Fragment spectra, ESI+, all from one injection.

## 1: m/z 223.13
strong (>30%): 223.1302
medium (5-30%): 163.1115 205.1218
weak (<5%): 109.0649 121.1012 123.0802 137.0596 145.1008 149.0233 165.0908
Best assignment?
No confident match or formula. It comes off at 2.5 min.

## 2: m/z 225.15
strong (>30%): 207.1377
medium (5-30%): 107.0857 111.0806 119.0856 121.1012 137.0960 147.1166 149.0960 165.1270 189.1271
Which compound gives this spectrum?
By mass alone: 147.1166 C11H15+, 121.1012 C9H13+, 119.0856 C9H11+, 111.0806 C7H11O+, 107.0857 C8H11+. It comes off at 2.4 min.

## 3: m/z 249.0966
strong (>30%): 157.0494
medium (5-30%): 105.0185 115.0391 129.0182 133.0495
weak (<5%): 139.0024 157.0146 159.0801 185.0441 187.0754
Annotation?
By mass alone: 115.0391 C5H7O3+, 105.0185 C3H5O4+. It comes off at 2.3 min.

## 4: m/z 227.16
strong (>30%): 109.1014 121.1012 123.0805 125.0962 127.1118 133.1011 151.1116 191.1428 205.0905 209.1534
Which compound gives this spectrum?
No annotation. It comes off at 2.3 min.

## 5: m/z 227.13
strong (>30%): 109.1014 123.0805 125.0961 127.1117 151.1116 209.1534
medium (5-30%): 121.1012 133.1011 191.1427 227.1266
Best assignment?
By mass alone: 133.1011 C10H13+, 121.1012 C9H13+, 109.1014 C8H13+. It comes off at 2.5 min.

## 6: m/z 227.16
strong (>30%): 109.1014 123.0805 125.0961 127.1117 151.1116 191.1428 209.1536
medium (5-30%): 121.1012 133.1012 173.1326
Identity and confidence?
No confident match or formula. It comes off at 2.4 min.

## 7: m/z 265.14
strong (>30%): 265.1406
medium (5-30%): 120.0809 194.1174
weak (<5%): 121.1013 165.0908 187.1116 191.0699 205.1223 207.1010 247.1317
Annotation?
By mass alone: 121.1013 C9H13+. It comes off at 2.4 min.

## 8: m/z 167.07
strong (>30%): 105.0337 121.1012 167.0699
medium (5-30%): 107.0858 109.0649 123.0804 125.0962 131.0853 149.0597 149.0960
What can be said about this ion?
By mass alone: 109.0649 C7H9O+, 107.0858 C8H11+. It comes off at 2.2 min.

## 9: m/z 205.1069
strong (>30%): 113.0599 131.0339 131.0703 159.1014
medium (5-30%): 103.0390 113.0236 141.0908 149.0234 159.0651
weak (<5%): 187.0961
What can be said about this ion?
By mass alone: 131.0703 C6H11O3+, 113.0599 C6H9O2+, 103.0390 C4H7O3+. It comes off at 2.4 min.

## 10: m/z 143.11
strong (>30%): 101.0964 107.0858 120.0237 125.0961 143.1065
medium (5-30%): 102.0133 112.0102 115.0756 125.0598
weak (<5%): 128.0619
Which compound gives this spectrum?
Unassigned. It comes off at 2.3 min.

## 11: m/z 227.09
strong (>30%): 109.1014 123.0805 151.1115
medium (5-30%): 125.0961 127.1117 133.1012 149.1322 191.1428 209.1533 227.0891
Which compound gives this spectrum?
By mass alone: 125.0961 C8H13O+, 123.0805 C8H11O+, 109.1014 C8H13+. It comes off at 2.6 min.

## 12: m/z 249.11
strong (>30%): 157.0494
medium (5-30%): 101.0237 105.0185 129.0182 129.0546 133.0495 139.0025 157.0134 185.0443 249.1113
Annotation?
By mass alone: 129.0546 C6H9O3+, 105.0185 C3H5O4+, 101.0237 C4H5O3+. It comes off at 2.2 min.

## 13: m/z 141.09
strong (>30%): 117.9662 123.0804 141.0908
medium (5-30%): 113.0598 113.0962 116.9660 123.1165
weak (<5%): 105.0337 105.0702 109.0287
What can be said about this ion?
By mass alone: 123.0804 C8H11O+, 113.0962 C7H13O+, 113.0598 C6H9O2+. It comes off at 2.3 min.

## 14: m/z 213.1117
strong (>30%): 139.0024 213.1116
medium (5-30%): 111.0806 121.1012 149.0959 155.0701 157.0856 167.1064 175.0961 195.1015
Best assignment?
By mass alone: 121.1012 C9H13+, 111.0806 C7H11O+. It comes off at 2.2 min.

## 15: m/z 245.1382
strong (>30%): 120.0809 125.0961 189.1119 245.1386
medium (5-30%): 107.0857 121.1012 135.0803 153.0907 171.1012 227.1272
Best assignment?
By mass alone: 125.0961 C8H13O+, 121.1012 C9H13+, 120.0809 C8H10N+, 107.0857 C8H11+. Often a marker: 120.0809 (phenylalanine immonium); isomers are possible. It comes off at 2.3 min.

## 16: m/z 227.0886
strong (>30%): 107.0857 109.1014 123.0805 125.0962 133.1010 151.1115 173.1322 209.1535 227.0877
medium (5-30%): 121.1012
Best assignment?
By mass alone: 125.0962 C8H13O+. It comes off at 2.2 min.

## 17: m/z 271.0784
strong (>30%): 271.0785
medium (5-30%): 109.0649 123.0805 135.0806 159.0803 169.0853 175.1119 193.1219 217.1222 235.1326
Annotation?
By mass alone: 109.0649 C7H9O+. It comes off at 2.3 min.

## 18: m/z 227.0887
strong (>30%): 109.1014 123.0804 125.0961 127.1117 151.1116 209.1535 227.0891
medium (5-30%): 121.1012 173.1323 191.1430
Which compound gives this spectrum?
By mass alone: 127.1117 C8H15O+, 125.0961 C8H13O+. It comes off at 2.4 min.

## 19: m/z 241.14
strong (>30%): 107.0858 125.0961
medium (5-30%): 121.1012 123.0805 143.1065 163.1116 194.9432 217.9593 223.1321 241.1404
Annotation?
Unassigned. It comes off at 2.3 min.

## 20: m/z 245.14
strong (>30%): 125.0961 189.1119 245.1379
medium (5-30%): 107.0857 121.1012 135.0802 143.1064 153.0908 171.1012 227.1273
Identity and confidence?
By mass alone: 125.0961 C8H13O+, 121.1012 C9H13+, 107.0857 C8H11+. It comes off at 2.5 min.

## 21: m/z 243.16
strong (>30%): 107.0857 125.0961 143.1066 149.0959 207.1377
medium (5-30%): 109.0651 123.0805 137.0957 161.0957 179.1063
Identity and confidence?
By mass alone: 125.0961 C8H13O+, 123.0805 C8H11O+, 109.0651 C7H9O+, 107.0857 C8H11+. It comes off at 2.5 min.

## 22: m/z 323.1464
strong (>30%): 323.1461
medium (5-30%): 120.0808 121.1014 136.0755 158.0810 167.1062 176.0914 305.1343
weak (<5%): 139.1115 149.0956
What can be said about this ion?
By mass alone: 121.1014 C9H13+, 120.0808 C8H10N+. Often a marker: 120.0808 (phenylalanine immonium); isomers are possible. It comes off at 2.3 min.

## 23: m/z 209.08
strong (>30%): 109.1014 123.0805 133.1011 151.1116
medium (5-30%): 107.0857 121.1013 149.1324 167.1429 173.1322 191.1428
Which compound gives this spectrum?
By mass alone: 133.1011 C10H13+, 123.0805 C8H11O+, 121.1013 C9H13+, 109.1014 C8H13+, 107.0857 C8H11+. It comes off at 2.5 min.

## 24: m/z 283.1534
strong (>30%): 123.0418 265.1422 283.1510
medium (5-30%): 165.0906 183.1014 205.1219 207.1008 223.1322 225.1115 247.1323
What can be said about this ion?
Unknown. It comes off at 2.4 min.

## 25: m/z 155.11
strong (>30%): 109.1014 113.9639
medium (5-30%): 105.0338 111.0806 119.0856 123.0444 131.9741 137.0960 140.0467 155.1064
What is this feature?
No annotation. It comes off at 2.5 min.

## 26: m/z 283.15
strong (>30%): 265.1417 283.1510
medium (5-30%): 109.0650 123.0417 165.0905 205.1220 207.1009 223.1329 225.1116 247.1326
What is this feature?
Unknown. It comes off at 2.3 min.

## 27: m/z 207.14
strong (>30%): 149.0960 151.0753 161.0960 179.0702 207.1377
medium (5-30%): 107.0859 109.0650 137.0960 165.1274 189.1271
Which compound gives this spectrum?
By mass alone: 109.0650 C7H9O+, 107.0859 C8H11+. It comes off at 2.3 min.

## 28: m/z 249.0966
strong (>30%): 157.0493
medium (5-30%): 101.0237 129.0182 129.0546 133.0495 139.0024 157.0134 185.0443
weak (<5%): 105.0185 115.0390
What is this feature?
By mass alone: 101.0237 C4H5O3+. It comes off at 2.2 min.

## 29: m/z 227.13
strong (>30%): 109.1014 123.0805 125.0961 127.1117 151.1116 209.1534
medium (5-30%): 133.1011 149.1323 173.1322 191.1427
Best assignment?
By mass alone: 173.1322 C13H17+, 149.1323 C11H17+, 133.1011 C10H13+, 109.1014 C8H13+. It comes off at 2.6 min.

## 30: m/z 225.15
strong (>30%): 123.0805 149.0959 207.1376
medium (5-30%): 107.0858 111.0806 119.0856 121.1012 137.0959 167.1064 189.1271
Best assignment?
By mass alone: 123.0805 C8H11O+, 121.1012 C9H13+, 119.0856 C9H11+, 111.0806 C7H11O+, 107.0858 C8H11+. It comes off at 2.2 min.

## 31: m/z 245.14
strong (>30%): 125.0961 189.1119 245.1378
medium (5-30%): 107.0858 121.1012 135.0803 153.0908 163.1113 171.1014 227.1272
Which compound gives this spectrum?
By mass alone: 125.0961 C8H13O+, 121.1012 C9H13+, 107.0858 C8H11+. It comes off at 2.4 min.

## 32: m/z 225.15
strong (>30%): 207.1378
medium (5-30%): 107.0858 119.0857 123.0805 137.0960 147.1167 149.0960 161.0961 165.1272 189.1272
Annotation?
By mass alone: 147.1167 C11H15+, 123.0805 C8H11O+, 119.0857 C9H11+, 107.0858 C8H11+. It comes off at 2.5 min.

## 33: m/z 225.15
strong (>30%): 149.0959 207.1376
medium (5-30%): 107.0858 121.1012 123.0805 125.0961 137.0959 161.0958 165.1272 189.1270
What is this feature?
By mass alone: 125.0961 C8H13O+, 123.0805 C8H11O+, 121.1012 C9H13+, 107.0858 C8H11+. It comes off at 2.3 min.

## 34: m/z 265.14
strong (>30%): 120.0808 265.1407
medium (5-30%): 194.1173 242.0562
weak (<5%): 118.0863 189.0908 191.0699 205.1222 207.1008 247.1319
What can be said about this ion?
By mass alone: 118.0863 C5H12NO2+. It comes off at 2.3 min.

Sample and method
The study covers: Homo sapiens, Felis catus
MS platform: qExactive
Run details: extract: 70% methanol swab extract; method: C18 reversed phase, positive mode, QExactive, data-dependent MS/MS
Project: Fermentation Festival Samples GNPS
MassIVE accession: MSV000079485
